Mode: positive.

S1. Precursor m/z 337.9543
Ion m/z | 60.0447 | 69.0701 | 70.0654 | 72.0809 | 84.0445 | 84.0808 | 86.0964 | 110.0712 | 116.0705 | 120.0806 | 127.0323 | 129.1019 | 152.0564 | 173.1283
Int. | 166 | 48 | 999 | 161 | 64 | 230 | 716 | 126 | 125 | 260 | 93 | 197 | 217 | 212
Small ions: 129.1019 C6H13N2O+, 120.0806 C8H10N+, 116.0705 C5H10NO2+, 110.0712 C5H8N3+, 86.0964 C5H12N+, 84.0808 C5H10N+, 84.0445 C4H6NO+, 72.0809 C4H10N+, 70.0654 C4H8N+, 60.0447 C2H6NO+. Possible markers: 120.0806 (phenylalanine immonium), 84.0808 (lysine or pipecolate immonium), 70.0654 (proline immonium). Eluted at 2.6 min.

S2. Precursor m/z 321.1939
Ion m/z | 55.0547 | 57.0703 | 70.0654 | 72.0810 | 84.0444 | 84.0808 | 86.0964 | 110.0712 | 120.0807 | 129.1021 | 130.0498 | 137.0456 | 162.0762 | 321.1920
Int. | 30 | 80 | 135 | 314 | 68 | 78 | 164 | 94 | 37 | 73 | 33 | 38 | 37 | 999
Small ions: 137.0456 C5H5N4O+, 130.0498 C5H8NO3+, 129.1021 C6H13N2O+, 120.0807 C8H10N+, 110.0712 C5H8N3+, 86.0964 C5H12N+, 84.0808 C5H10N+, 84.0444 C4H6NO+, 72.0810 C4H10N+, 70.0654 C4H8N+, 57.0703 C4H9+, 55.0547 C4H7+. Possible markers: 110.0712 (histidine immonium), 86.0964 (leucine or isoleucine immonium), 84.0808 (lysine or pipecolate immonium). Eluted at 2.6 min.

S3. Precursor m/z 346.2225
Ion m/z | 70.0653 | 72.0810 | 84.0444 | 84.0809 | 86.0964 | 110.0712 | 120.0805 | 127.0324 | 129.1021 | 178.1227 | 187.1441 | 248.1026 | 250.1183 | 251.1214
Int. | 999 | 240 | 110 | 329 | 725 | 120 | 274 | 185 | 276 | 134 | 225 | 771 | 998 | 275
Small ions: 129.1021 C6H13N2O+, 120.0805 C8H10N+, 110.0712 C5H8N3+, 86.0964 C5H12N+, 84.0809 C5H10N+, 84.0444 C4H6NO+, 72.0810 C4H10N+, 70.0653 C4H8N+. Possible markers: 120.0805 (phenylalanine immonium), 86.0964 (leucine or isoleucine immonium), 84.0809 (lysine or pipecolate immonium). Eluted at 2.6 min.

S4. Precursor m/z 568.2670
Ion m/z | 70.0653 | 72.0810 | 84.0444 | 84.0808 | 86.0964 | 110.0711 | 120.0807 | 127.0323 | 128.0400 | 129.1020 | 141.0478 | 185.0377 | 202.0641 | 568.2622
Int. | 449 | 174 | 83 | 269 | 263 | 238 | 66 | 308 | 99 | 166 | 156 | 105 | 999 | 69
Small ions: 129.1020 C6H13N2O+, 120.0807 C8H10N+, 110.0711 C5H8N3+, 86.0964 C5H12N+, 84.0808 C5H10N+, 84.0444 C4H6NO+, 72.0810 C4H10N+, 70.0653 C4H8N+. Possible markers: 110.0711 (histidine immonium), 86.0964 (leucine or isoleucine immonium), 84.0808 (lysine or pipecolate immonium). Tentative formulas, best first: C27H42N3O8S+ (98% of fragment height). Eluted at 2.6 min.

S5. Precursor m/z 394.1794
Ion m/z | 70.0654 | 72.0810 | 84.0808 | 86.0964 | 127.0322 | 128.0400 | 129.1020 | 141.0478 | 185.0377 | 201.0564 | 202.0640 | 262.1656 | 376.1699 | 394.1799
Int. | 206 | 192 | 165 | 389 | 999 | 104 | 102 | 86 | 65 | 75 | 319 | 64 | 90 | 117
Tentative formulas, best first: C19H28N3O4S+ (92% of fragment height). If right, neutral C19H27N3O4S, [M+H]+. Under C19H28N3O4S+: fragment formulas: 141.0478 C6H9N2S+, 129.1020 C6H13N2O+, 127.0322 C5H7N2S+, 86.0964 C5H12N+, 84.0808 C5H10N+, 72.0810 C4H10N+, 70.0654 C4H8N+. Eluted at 2.6 min.

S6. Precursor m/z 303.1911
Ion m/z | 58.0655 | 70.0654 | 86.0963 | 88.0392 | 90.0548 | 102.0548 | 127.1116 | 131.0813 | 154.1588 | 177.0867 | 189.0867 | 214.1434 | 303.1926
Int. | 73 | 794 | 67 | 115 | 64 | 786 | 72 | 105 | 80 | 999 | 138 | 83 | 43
ion | C3H8N+ | C4H8N+ | C5H12N+ | C3H6NO2+ | C3H8NO2+ | C4H8NO2+ | C8H15O+ | - | C10H20N+ | C6H13N2O4+ | C7H13N2O4+ | C11H20NO3+ (C3H7NO2 lost) | precursor
Likely formula C14H26N2O5 ([M+H]+, ion C14H27N2O5+). Likely class: Carboxylic acids and derivatives. Eluted at 2.6 min.

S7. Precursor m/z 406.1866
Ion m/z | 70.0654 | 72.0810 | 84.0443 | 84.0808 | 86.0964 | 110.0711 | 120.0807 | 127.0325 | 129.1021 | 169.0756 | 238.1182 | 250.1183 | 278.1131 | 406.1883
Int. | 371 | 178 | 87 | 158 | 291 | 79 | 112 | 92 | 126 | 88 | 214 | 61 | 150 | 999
Small ions: 129.1021 C6H13N2O+, 120.0807 C8H10N+, 110.0711 C5H8N3+, 86.0964 C5H12N+, 84.0808 C5H10N+, 84.0443 C4H6NO+, 72.0810 C4H10N+, 70.0654 C4H8N+. Possible markers: 120.0807 (phenylalanine immonium), 110.0711 (histidine immonium), 86.0964 (leucine or isoleucine immonium). Tentative formulas, best first: C22H24N5O3+ (82% of fragment height). Eluted at 2.6 min.

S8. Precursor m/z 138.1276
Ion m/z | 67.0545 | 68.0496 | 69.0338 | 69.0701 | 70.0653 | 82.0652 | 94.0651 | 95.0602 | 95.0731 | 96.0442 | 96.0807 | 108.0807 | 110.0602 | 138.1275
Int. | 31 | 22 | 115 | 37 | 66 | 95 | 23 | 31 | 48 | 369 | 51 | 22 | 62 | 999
Likely formula C9H15N ([M+H]+, ion C9H16N+). Eluted at 2.6 min.

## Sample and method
Source given for the study: environmental samples
MS platform: Q Exactive
Method: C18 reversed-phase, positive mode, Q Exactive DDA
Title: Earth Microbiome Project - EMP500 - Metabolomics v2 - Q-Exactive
